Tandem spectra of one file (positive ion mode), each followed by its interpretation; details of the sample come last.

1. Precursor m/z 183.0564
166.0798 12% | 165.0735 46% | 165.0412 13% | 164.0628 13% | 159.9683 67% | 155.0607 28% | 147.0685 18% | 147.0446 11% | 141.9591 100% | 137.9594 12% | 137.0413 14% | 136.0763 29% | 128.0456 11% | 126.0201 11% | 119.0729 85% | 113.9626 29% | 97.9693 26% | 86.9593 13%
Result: Mass differences fit CO to 155.0607. Eluted at 31 s.

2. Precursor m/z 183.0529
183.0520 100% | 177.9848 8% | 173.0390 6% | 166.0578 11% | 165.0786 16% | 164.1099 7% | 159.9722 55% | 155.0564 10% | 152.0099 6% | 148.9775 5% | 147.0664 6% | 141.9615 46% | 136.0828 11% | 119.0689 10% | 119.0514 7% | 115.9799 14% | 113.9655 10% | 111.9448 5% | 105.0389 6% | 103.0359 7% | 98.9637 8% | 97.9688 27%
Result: Likely inorganic or metal-containing ion. This scan alone may not settle the call. Eluted at 32 s.

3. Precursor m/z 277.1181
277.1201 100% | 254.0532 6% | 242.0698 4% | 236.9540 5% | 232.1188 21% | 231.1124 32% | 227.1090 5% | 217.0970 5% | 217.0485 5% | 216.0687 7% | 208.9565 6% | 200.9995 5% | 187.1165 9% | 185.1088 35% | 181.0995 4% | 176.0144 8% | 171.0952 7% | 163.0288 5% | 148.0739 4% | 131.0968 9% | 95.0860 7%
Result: Mass differences fit CH2O2 to 231.1124, C2H4O2 to 217.0970. Low-mass fragments fit 95.0860 C7H11+. Eluted at 154 s.

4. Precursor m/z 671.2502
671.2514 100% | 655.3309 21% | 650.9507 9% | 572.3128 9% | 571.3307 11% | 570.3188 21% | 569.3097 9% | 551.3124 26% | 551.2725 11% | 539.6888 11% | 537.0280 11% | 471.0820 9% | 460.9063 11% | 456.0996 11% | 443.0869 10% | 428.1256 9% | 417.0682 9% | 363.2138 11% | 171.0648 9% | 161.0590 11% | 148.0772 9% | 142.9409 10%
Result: Not annotated. Eluted at 161 s.

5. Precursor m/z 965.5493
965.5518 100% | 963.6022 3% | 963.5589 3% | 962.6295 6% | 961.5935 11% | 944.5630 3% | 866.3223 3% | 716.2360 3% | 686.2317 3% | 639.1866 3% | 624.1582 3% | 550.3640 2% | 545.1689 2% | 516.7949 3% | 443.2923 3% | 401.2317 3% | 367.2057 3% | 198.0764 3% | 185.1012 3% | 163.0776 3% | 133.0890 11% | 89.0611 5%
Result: Ion formula probably C42H86NaO22+. Another ion of the same compound would help confirm this. Eluted at 204 s.

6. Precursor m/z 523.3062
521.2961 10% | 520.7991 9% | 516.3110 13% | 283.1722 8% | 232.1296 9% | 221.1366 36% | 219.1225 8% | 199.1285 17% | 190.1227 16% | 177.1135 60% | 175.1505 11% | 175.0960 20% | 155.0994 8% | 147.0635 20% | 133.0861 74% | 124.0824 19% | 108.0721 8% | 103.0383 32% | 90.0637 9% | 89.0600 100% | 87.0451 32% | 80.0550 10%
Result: Low-mass fragments fit 103.0383 C4H7O3+, 89.0600 C4H9O2+. Eluted at 210 s.

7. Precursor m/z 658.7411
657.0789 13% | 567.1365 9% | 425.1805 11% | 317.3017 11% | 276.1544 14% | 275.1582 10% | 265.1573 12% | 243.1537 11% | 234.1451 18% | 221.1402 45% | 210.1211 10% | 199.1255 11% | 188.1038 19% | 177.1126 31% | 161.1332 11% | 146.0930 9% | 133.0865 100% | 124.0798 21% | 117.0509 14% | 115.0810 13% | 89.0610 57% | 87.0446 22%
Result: Low-mass fragments fit 161.1332 C12H17+, 87.0446 C4H7O2+. Eluted at 239 s.

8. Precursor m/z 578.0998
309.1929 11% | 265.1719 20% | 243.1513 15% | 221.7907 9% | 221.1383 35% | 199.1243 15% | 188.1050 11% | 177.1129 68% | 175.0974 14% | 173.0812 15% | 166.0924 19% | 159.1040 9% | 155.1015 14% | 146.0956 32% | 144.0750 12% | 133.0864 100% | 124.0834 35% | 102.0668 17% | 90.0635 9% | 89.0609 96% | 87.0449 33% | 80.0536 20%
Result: Low-mass fragments fit 146.0956 C10H12N+, 87.0449 C4H7O2+. Eluted at 246 s.

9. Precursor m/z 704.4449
704.4400 77% (C32H66NO15+ (precursor)) | 688.1827 9% | 687.4140 12% (C32H63O15+ (NH3 lost)) | 670.4116 11% | 669.4120 14% | 575.6259 12% | 403.2331 8% | 389.1350 8% | 375.1428 9% (C20H23O7+) | 343.1451 8% | 320.2903 9% | 309.1977 14% | 273.1681 12% (C14H25O5+) | 255.2158 8% | 255.1579 13% (C14H23O4+) | 231.1471 9% | 230.1408 12% | 229.1467 100% (C15H19NO+•) | 221.1407 18% (C13H19NO2+•) | 177.1093 18% | 171.1405 8% | 89.0598 11% (C4H9O2+)
Result: Ion formula probably C32H66NO15+. This scan alone may not settle the call. Eluted at 250 s.

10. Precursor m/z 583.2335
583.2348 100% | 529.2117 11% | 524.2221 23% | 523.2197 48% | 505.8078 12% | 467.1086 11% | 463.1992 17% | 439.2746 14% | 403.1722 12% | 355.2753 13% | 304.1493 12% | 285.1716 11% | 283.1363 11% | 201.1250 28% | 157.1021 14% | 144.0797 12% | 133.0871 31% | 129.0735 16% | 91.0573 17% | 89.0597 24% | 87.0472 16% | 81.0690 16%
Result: Low-mass fragments fit 144.0797 C10H10N+, 89.0597 C4H9O2+, 81.0690 C6H9+. Eluted at 270 s.

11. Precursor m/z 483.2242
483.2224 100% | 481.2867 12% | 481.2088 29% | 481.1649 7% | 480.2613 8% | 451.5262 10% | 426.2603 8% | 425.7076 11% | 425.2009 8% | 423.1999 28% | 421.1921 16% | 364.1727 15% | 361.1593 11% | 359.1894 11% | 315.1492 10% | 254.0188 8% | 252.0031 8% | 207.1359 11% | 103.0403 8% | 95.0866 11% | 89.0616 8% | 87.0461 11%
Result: No confident match or formula. Eluted at 282 s.

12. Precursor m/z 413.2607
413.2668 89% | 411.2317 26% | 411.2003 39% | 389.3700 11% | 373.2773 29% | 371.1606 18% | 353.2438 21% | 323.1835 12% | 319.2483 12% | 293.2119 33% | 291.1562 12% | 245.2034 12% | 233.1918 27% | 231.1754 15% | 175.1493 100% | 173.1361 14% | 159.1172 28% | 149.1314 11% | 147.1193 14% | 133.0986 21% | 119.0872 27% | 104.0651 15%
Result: Low-mass fragments fit 159.1172 C12H15+, 149.1314 C11H17+. Eluted at 323 s.

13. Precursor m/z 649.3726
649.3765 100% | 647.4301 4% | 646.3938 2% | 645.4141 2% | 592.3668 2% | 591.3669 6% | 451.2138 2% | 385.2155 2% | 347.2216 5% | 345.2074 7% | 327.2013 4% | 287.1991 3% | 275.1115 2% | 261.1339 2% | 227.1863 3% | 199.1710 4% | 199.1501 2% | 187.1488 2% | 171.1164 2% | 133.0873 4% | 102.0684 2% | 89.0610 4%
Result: Ion formula probably C30H58NaO13+. This scan alone may not settle the call. Eluted at 340 s.

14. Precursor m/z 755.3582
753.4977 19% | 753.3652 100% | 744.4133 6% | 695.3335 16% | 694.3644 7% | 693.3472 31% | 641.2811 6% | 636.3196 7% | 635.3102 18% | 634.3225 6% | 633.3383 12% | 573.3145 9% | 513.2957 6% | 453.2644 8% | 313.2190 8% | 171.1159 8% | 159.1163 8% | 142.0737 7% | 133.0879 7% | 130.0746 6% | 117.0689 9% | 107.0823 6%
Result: Mass differences fit C2H4O2 to 695.3335. Low-mass fragments fit 171.1159 C13H15+, 159.1163 C12H15+, 117.0689 C9H9+. Eluted at 348 s.

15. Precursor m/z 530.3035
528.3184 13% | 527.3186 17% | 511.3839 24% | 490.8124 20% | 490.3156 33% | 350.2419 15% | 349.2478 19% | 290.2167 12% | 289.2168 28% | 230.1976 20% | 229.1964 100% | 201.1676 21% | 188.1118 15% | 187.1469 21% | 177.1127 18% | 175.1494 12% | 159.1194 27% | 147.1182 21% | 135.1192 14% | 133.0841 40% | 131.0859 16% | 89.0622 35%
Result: Mass differences fit C6H12O6 to 350.2419. Low-mass fragments fit 131.0859 C10H11+. Eluted at 357 s.

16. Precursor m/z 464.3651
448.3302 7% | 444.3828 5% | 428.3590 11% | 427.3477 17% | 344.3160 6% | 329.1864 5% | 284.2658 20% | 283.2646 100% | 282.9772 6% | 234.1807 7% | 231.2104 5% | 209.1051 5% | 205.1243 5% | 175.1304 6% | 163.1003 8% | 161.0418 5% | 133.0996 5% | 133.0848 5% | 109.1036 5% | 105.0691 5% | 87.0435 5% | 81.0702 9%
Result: Low-mass fragments fit 105.0691 C8H9+, 81.0702 C6H9+. Eluted at 449 s.

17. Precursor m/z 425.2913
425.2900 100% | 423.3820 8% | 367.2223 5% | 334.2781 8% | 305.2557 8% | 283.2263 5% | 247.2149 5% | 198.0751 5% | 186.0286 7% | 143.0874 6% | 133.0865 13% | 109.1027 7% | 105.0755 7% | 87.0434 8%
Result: Ion formula probably C24H41O6+. This scan alone may not settle the call. Eluted at 452 s.

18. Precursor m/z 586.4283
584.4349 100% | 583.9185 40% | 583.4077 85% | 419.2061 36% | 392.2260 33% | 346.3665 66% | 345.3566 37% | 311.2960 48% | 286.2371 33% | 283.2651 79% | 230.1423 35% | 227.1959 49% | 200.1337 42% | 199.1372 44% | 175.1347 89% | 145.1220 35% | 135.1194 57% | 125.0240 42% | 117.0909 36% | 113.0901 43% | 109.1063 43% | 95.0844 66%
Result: Low-mass fragments fit 125.0240 C6H5O3+. Eluted at 512 s.

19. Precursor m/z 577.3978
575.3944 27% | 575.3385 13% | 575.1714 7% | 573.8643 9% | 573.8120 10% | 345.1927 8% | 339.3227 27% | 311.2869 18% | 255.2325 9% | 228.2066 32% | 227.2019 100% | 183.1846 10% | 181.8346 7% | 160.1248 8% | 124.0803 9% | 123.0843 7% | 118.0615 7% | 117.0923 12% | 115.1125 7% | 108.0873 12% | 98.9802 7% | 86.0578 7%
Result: Ion formula probably C30H57O10+. This scan alone may not settle the call. Eluted at 516 s.

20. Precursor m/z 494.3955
492.5012 5% | 445.2540 6% | 439.7864 5% | 436.3708 13% | 435.3839 13% | 435.3554 21% | 374.7216 5% | 349.2293 5% | 325.2720 5% | 311.2928 6% (C20H39O2+ (C6H18NO3P lost)) | 300.1873 6% | 270.3180 5% | 267.1782 12% | 255.2328 6% (C16H31O2+) | 231.1426 5% | 221.2358 9% | 203.1046 6% | 165.1613 6% | 157.1240 8% | 141.9829 7% | 98.9845 100% (H4O4P+) | 94.0727 8%
Result: Ion formula probably C26H57NO5P+. This scan alone may not settle the call. Eluted at 530 s.

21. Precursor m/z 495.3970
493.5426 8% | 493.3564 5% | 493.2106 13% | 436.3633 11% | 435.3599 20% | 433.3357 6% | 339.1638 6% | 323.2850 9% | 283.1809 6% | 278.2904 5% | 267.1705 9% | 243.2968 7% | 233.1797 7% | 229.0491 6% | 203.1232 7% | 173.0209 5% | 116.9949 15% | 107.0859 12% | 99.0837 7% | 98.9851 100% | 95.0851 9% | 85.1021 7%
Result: Low-mass fragments fit 107.0859 C8H11+, 95.0851 C7H11+. Eluted at 538 s.

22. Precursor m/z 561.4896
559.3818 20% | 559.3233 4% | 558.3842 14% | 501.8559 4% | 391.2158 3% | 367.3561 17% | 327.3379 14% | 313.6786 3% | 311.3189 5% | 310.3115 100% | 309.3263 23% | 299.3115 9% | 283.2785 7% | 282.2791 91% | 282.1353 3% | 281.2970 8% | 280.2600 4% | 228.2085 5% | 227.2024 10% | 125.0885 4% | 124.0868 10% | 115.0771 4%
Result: Ion formula probably C36H65O4+. This scan alone may not settle the call. Some main peaks are unassigned, so the spectrum may be mixed. Eluted at 550 s.

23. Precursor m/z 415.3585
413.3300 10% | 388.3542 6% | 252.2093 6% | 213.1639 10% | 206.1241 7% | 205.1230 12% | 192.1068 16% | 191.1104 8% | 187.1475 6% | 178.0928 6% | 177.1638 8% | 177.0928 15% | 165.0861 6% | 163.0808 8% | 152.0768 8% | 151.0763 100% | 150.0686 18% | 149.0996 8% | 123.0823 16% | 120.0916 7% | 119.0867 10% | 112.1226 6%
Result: Ion formula probably C28H47O2+. This scan alone may not settle the call. Eluted at 564 s.

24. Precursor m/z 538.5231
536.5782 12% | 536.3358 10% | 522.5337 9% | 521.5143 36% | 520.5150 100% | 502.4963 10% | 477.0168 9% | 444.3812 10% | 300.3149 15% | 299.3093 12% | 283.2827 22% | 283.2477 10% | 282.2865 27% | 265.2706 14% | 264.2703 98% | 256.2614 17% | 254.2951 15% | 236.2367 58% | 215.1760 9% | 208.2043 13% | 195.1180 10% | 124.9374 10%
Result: The ion is C34H68NO3+. This scan alone may not settle the call. Eluted at 593 s.

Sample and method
Species: Homo sapiens
MS platform: maXis
Preparation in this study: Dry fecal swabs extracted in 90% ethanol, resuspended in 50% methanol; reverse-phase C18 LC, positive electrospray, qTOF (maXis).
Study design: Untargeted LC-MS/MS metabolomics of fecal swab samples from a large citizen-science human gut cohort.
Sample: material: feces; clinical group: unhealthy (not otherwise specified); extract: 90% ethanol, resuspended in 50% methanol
Data set: AmericanGut3K dataset
